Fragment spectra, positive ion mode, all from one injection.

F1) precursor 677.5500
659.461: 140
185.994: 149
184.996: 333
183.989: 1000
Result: Reads as inorganic or metal-containing ion. A better scan would help confirm this. (p = 0.78). Retention time: 954 s.

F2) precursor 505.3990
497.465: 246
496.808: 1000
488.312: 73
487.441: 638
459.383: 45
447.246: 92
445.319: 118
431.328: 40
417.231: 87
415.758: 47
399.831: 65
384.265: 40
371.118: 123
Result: Tentative composition C30H53N2O4+. A better scan would help confirm this. Much of the strong signal is not assigned to this ion. Retention time: 959 s.

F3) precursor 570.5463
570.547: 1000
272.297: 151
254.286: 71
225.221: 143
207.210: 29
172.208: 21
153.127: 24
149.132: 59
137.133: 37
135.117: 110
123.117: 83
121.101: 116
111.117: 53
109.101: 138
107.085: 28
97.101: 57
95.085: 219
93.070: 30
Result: Small ions: 149.132 C11H17+, 137.133 C10H17+, 135.117 C10H15+, 123.117 C9H15+, 121.101 C9H13+, 111.117 C8H15+, 109.101 C8H13+, 107.085 C8H11+, 97.101 C7H13+, 95.085 C7H11+, 93.070 C7H9+. Retention time: 960 s.

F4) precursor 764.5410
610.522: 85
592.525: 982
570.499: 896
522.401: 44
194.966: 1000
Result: Tentative composition C40H79NO10P+. A better scan would help confirm this. Retention time: 963 s.

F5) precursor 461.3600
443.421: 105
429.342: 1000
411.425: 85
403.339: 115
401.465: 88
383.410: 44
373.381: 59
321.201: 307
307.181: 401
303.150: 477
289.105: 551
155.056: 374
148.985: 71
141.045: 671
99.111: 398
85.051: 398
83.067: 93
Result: Tentative composition C29H49O4+. A better scan would help confirm this. Much of the strong signal is not assigned to this ion. Retention time: 966 s.

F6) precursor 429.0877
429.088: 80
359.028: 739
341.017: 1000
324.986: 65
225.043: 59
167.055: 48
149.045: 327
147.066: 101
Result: Reads as siloxane background ion. (p = 0.95). Retention time: 967 s.

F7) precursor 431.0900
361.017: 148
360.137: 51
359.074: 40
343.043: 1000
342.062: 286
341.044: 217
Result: Reads as inorganic or metal-containing ion. A better scan would help confirm this. (p = 0.78). Retention time: 969 s.

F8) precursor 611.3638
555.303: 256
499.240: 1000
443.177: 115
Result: Tentative composition C40H52O3P+. (p = 0.66). Retention time: 980 s.
Ranked candidates for C40H51O3P [M+H]+: CC(C)(C)c1ccc(OP(Oc2ccc(-c3ccccc3)cc2)Oc2ccc(C(C)(C)C)cc2C(C)(C)C)c(C(C)(C)C)c1 (in silico): 0.10; something else: 0.90
Peak assignments: 555.303 C36H44O3P+ (C4H8 lost); 499.240 C32H36O3P+; 443.177 C28H28O3P+

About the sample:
Acquired on: LTQ Velos ETD
Run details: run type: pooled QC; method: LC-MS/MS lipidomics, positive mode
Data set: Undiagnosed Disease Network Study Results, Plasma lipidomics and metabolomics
